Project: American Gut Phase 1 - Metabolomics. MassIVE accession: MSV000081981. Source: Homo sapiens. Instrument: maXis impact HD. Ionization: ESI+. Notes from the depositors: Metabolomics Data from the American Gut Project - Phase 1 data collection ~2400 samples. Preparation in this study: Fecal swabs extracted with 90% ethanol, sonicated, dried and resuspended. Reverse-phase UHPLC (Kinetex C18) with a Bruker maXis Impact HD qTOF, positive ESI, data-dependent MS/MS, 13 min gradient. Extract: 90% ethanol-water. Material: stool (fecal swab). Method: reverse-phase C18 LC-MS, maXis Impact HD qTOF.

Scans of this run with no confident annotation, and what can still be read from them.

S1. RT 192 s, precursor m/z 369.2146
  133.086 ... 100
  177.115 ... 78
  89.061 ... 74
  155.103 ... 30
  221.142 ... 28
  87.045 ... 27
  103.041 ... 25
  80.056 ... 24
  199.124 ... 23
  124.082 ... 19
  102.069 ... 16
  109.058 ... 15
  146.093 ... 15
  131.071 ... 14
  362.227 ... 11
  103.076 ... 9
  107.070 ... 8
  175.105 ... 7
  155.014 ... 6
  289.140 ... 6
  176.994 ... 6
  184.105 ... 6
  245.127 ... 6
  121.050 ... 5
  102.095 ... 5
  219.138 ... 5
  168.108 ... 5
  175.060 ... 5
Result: Likely magnesium adduct ion: MgC15H36NO5Cl+.

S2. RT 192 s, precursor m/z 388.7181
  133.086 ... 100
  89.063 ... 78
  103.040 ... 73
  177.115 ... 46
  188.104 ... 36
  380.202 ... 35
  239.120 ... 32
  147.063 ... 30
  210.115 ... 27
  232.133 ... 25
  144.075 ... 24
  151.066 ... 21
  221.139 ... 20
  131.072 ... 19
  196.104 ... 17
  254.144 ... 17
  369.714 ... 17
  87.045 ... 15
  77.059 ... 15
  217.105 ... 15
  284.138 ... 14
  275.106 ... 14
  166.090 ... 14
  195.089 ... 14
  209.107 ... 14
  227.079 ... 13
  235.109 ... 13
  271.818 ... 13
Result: Low-mass fragments fit 77.059 C3H9O2+. No formula scored well. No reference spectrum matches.

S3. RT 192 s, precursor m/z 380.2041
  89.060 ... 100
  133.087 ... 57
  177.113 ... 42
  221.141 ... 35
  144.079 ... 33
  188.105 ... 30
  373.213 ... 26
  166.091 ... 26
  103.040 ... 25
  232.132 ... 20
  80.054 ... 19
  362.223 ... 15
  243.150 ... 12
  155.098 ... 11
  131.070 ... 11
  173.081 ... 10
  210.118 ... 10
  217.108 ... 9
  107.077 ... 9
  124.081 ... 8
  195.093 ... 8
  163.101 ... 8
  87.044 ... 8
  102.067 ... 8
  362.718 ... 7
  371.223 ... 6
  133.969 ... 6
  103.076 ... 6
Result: Likely magnesium adduct ion: MgC17H30N3O5+.

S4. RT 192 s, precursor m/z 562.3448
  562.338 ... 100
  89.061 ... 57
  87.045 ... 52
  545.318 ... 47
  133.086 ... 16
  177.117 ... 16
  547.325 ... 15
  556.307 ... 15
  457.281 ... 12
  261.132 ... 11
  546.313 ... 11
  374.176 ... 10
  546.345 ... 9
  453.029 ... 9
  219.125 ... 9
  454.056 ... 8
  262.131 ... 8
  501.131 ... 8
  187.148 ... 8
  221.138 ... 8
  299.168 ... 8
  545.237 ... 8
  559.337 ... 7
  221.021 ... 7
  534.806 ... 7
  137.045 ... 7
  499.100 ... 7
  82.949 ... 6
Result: Losses from the precursor: NH3 to 545.318. Low-mass fragments fit 87.045 C4H7O2+. No formula scored well. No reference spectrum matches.

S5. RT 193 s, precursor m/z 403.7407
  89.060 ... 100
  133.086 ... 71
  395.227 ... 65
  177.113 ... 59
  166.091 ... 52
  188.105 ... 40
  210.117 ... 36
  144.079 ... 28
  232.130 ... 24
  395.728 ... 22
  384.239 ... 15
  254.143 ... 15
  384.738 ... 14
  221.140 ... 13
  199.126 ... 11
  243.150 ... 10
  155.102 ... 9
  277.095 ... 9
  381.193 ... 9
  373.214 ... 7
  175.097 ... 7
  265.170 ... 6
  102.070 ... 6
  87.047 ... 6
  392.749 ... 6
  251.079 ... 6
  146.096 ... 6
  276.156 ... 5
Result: Low-mass fragments fit 146.096 C10H12N+, 89.060 C4H9O2+. Commonly read as 89.060 (polyethylene glycol unit), though other structures fit. No formula scored well. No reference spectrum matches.

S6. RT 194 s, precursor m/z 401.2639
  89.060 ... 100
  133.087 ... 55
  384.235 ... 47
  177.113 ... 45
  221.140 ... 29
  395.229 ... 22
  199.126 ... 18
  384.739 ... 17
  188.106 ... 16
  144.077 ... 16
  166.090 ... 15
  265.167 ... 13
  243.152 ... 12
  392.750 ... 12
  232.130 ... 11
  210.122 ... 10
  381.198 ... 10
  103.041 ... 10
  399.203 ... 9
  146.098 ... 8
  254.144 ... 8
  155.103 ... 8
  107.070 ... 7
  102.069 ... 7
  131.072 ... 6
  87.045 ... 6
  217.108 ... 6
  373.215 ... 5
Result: Tentative composition C20H37N2O6+. A better scan would help confirm this.
Peaks: 89.060: C4H9O2+; 107.070: C4H11O3+; 188.106: C12H14NO+; 217.108: C10H17O5+; 221.140: C13H19NO2+•; 265.167: C15H23NO3+•; 384.235: C20H34NO6+ (loss of NH3)

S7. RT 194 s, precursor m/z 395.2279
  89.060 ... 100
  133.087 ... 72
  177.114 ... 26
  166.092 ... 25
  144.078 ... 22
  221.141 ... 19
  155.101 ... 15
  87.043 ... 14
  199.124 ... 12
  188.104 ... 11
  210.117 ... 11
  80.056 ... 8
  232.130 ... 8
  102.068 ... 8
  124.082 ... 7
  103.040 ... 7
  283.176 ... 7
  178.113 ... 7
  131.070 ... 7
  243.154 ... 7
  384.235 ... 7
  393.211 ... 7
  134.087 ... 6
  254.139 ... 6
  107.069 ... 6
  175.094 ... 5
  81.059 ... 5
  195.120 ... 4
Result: Low-mass fragments fit 131.070 C6H11O3+, 107.069 C4H11O3+, 103.040 C4H7O3+, 89.060 C4H9O2+, 87.043 C4H7O2+. Commonly read as 89.060 (polyethylene glycol unit), though other structures fit. No formula scored well. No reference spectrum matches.

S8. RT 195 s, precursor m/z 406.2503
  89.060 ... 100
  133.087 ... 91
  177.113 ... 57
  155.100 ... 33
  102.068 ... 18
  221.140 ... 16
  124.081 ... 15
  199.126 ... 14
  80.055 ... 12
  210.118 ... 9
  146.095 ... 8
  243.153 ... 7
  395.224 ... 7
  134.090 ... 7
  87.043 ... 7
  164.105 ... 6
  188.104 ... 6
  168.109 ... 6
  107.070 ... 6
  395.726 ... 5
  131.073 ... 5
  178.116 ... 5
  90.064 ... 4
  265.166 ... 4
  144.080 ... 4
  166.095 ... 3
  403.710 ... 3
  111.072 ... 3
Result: Low-mass fragments fit 146.095 C10H12N+, 107.070 C4H11O3+, 89.060 C4H9O2+, 87.043 C4H7O2+. Commonly read as 89.060 (polyethylene glycol unit), though other structures fit. No formula scored well. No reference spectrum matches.

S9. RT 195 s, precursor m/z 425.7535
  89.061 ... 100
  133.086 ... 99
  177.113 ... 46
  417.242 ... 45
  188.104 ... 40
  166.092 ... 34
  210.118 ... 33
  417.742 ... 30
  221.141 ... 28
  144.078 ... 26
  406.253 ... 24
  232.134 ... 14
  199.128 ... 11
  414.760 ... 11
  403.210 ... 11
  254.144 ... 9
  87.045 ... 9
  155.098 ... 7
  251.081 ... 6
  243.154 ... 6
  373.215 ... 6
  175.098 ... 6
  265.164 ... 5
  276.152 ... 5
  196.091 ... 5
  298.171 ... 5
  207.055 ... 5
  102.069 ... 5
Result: Low-mass fragments fit 89.061 C4H9O2+. Commonly read as 89.061 (polyethylene glycol unit), though other structures fit. No formula scored well. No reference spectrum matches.

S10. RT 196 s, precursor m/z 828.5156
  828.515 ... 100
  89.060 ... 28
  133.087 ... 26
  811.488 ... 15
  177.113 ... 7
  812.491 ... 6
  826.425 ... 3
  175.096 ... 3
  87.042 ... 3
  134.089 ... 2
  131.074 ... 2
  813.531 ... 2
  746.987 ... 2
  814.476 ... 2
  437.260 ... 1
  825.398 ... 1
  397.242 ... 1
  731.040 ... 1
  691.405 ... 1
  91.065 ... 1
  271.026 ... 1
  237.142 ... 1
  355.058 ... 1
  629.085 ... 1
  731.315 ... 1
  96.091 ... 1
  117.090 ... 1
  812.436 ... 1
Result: Tentative composition C36H78NO19+. A better scan would help confirm this.
Peaks: 89.060: C4H9O2+; 117.090: C6H13O2+; 175.096: C8H15O4+; 397.242: C18H37O9+; 811.488: C36H75O19+ (loss of NH3); 828.515: precursor

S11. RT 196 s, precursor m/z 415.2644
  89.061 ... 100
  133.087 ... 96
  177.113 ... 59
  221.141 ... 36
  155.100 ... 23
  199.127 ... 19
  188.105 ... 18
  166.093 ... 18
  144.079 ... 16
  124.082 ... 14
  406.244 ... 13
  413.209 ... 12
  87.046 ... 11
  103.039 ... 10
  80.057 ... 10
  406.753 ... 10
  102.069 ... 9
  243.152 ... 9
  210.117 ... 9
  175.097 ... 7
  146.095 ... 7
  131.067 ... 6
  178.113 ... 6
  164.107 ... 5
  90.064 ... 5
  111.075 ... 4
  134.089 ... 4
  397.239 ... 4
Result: Low-mass fragments fit 164.107 C10H14NO+, 103.039 C4H7O3+. No formula scored well. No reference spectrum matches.

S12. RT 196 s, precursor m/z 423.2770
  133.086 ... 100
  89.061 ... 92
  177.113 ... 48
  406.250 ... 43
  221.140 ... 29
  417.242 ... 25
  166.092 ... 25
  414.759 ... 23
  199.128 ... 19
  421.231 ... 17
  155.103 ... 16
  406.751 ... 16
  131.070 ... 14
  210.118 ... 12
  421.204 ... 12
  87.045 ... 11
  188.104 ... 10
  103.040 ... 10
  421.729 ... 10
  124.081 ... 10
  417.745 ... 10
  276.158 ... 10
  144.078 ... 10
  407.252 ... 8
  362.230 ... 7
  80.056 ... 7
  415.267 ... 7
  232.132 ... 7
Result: Losses from the precursor: NH3 to 406.250. Low-mass fragments fit 131.070 C6H11O3+. No formula scored well. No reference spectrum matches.

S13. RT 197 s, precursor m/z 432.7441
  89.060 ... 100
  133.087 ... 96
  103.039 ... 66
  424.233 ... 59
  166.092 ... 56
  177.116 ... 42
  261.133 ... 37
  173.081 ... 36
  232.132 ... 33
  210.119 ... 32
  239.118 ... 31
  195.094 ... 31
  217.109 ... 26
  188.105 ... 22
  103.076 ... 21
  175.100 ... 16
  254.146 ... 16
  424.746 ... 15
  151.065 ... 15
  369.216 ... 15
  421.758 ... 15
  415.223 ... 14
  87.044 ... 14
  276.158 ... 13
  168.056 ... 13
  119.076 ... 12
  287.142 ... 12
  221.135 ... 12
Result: Low-mass fragments fit 103.076 C5H11O2+, 103.039 C4H7O3+, 89.060 C4H9O2+, 87.044 C4H7O2+. Commonly read as 89.060 (polyethylene glycol unit), though other structures fit. No formula scored well. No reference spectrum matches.

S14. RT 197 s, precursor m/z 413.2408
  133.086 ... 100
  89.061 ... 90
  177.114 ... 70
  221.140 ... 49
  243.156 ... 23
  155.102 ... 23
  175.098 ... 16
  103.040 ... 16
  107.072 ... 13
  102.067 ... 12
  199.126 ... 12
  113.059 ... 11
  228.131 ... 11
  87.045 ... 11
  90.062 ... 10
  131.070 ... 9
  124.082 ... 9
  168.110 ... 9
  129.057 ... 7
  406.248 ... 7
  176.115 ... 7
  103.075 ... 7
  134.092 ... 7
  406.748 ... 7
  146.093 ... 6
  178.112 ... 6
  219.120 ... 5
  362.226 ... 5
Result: Likely magnesium adduct ion: MgC15H39N3O6S+.

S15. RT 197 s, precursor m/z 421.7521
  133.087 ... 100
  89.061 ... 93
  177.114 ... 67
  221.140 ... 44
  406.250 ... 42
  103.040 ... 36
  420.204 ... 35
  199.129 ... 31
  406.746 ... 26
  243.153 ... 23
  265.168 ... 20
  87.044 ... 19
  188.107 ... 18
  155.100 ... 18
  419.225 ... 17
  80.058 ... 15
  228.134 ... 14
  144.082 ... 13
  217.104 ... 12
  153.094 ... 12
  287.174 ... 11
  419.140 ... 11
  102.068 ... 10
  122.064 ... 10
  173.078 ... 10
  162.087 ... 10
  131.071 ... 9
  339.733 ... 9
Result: Low-mass fragments fit 89.061 C4H9O2+, 87.044 C4H7O2+. Commonly read as 89.061 (polyethylene glycol unit), though other structures fit. No formula scored well. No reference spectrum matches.
